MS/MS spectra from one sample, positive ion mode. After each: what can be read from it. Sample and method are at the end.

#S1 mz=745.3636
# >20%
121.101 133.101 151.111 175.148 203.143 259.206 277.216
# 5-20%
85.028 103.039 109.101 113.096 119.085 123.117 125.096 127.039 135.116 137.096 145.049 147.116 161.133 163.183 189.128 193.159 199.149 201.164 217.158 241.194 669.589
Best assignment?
Ion formula probably C36H57O16+. Observed at 10.9 min.
Peak assignments: 85.028 = C4H5O2+; 103.039 = C4H7O3+; 109.101 = C8H13+; 113.096 = C7H13O+; 119.085 = C9H11+; 121.101 = C9H13+; 123.117 = C9H15+; 125.096 = C8H13O+; 127.039 = C6H7O3+; 133.101 = C10H13+; 135.116 = C10H15+; 137.096 = C9H13O+; 145.049 = C6H9O4+; 147.116 = C11H15+; 151.111 = C10H15O+; 161.133 = C12H17+; 175.148 = C13H19+; 189.128 = C13H17O+; 193.159 = C13H21O+; 201.164 = C15H21+; 203.143 = C14H19O+; 217.158 = C15H21O+; 241.194 = C18H25+; 259.206 = C18H27O+

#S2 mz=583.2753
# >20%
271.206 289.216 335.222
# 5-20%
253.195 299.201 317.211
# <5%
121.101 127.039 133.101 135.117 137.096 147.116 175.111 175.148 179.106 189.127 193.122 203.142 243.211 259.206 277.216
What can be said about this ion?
Likely formula C29H42O12 ([M+H]+, ion C29H43O12+). Observed at 10.9 min.

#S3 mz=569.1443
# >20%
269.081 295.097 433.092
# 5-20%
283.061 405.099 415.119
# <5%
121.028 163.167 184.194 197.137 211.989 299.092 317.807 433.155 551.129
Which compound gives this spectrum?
Ion formula probably C32H25O10+. Observed at 10.9 min.

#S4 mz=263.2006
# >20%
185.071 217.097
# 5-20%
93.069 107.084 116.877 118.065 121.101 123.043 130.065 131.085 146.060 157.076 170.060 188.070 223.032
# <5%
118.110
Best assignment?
By mass alone: 131.085 C10H11+, 123.043 C7H7O2+, 121.101 C9H13+, 93.069 C7H9+. Observed at 10.9 min.

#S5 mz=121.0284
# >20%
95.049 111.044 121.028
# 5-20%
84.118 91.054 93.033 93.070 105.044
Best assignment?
The ion is C7H5O2+. Observed at 10.9 min.

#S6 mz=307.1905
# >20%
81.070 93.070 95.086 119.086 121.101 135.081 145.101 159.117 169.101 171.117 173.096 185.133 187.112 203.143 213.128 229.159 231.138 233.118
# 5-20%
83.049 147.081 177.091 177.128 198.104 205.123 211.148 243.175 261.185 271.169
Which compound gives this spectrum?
The ion is C18H27O4+. Observed at 10.9 min.
Peak assignments: 81.070 = C6H9+; 83.049 = C5H7O+; 93.070 = C7H9+; 95.086 = C7H11+; 119.086 = C9H11+ loss of C9H16O4; 121.101 = C9H13+ loss of C9H14O4; 135.081 = C9H11O+ loss of C9H16O3; 145.101 = C11H13+ loss of C7H14O4; 147.081 = C10H11O+ loss of C8H16O3; 159.117 = C12H15+ loss of C6H12O4; 171.117 = C13H15+ loss of C5H12O4; 173.096 = C12H13O+ loss of C6H14O3; 177.091 = C11H13O2+ loss of C7H14O2; 177.128 = C12H17O+ loss of C6H10O3; 185.133 = C14H17+ loss of C4H10O4; 187.112 = C13H15O+ loss of C5H12O3; 203.143 = C14H19O+ loss of C4H8O3; 205.123 = C13H17O2+ loss of C5H10O2; 213.128 = C15H17O+ loss of C3H10O3

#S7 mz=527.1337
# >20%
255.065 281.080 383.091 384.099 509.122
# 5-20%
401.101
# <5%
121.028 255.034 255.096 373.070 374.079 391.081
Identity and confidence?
Likely formula C30H22O9 ([M+H]+, ion C30H23O9+). Observed at 10.9 min.
Peak assignments: 121.028 = C7H5O2+; 255.065 = C15H11O4+; 281.080 = C17H13O4+; 383.091 = C24H15O5+ loss of C6H8O4; 384.099 = C24H16O5+•; 401.101 = C24H17O6+ loss of C6H6O3; 509.122 = C30H21O8+ loss of H2O

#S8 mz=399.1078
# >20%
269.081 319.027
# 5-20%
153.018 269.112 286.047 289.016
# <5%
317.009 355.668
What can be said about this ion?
Ion formula probably C21H19O8+. This scan alone may not settle the call. Observed at 11.0 min.
Peak assignments: 153.018 = C7H5O4+; 269.081 = C16H13O4+ loss of C5H6O4; 286.047 = C15H10O6+•

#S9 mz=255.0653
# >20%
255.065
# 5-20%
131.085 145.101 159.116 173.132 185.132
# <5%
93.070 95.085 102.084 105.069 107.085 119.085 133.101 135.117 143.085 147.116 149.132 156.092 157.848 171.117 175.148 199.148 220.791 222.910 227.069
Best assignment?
Mass differences fit CO to 227.069. Observed at 11.0 min.

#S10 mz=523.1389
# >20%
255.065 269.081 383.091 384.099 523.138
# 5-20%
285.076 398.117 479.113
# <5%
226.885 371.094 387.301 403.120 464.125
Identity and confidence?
Ion formula probably C31H23O8+. Observed at 11.0 min.
Peak assignments: 255.065 = C15H11O4+; 269.081 = C16H13O4+; 285.076 = C16H13O5+; 383.091 = C24H15O5+ loss of C7H8O3; 384.099 = C24H16O5+•; 523.138 = C31H23O8+ precursor

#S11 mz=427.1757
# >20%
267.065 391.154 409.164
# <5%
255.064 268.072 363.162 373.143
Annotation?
Mass differences fit H2O to 409.164, 2 H2O to 391.154. Ranked ion formulas (unconfirmed): C19H32NaO7S+, score 0.56. If right, neutral C19H32O7S, [M+Na]+. Under C19H32NaO7S+: peaks explained: 409.164 C19H30NaO6S+, 267.065 C11H16NaO4S+. Observed at 11.0 min.

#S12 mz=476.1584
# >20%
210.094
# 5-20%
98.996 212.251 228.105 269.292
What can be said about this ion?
Ranked ion formulas (unconfirmed): C20H30NO10S+, score 0.10. Observed at 11.0 min.

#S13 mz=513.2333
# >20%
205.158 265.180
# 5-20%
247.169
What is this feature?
Ion formula probably C25H37O11+. Observed at 11.0 min.
Peak assignments: 205.158 = C14H21O+; 247.169 = C16H23O2+; 265.180 = C16H25O3+

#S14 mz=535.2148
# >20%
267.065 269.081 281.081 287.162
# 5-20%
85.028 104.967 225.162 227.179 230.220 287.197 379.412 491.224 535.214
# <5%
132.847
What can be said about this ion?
Ion formula probably C25H36NaO11+. This ion alone may not settle the call. Observed at 11.1 min.
Peak assignments: 85.028 = C4H5O2+; 227.179 = C17H23+; 267.065 = C16H11O4+; 269.081 = C16H13O4+; 281.081 = C17H13O4+; 287.162 = C16H24NaO3+; 287.197 = C17H28NaO2+; 491.224 = C24H36NaO9+ loss of CO2; 535.214 = C25H36NaO11+ precursor

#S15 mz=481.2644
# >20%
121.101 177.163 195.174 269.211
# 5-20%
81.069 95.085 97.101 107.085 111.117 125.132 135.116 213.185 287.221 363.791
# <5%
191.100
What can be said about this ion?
Likely formula C22H40O11 ([M+H]+, ion C22H41O11+). Observed at 11.1 min.
Peak assignments: 81.069 = C6H9+; 95.085 = C7H11+; 97.101 = C7H13+; 107.085 = C8H11+; 111.117 = C8H15+; 121.101 = C9H13+; 125.132 = C9H17+; 135.116 = C10H15+; 177.163 = C13H21+; 195.174 = C13H23O+; 213.185 = C13H25O2+; 287.221 = C16H31O4+ loss of C6H10O7

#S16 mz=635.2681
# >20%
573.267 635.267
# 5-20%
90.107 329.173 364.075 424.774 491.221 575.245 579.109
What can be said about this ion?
The ion is C30H44NaO13+. This scan alone may not settle the call. Observed at 11.2 min.

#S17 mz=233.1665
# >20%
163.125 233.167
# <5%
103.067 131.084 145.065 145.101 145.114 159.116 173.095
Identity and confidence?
Ion formula probably C12H26O2P+. This scan alone may not settle the call. Observed at 11.2 min.

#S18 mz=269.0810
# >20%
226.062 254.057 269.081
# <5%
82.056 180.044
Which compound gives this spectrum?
Likely formula C16H12O4 ([M+H]+, ion C16H13O4+). Observed at 11.2 min.
Chance of each structure for C16H12O4 [M+H]+: Trigraecum, COc1cc2c(=O)cc(-c3ccccc3)oc2cc1O 0.35; Tectochrysin, COc1cc(O)c2c(=O)cc(-c3ccccc3)oc2c1 0.05; 2-(4-hydroxyphenyl)-8-methoxychromen-4-one, COc1cccc2c(=O)cc(-c3ccc(O)cc3)oc12 0.04; other 0.56
Peak assignments: 226.062 = C14H10O3+•; 254.057 = C15H10O4+•; 269.081 = C16H13O4+ precursor

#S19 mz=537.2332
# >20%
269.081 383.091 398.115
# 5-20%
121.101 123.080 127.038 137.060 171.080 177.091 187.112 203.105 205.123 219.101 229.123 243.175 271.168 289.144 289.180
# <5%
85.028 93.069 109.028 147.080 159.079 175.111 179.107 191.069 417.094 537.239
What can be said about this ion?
Ion formula probably C27H37O11+. This scan alone may not settle the call. Some main peaks are unassigned, so the spectrum may be mixed. Observed at 11.3 min.

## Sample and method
Organism or sample type: Sorghum bicolor
Instrument: Orbitrap Fusion
Method: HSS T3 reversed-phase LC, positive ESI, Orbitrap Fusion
Material: root
Strain: accession PI56
Project: Sorghum Root Metabolomics
Tags: Sorghum, root, plant
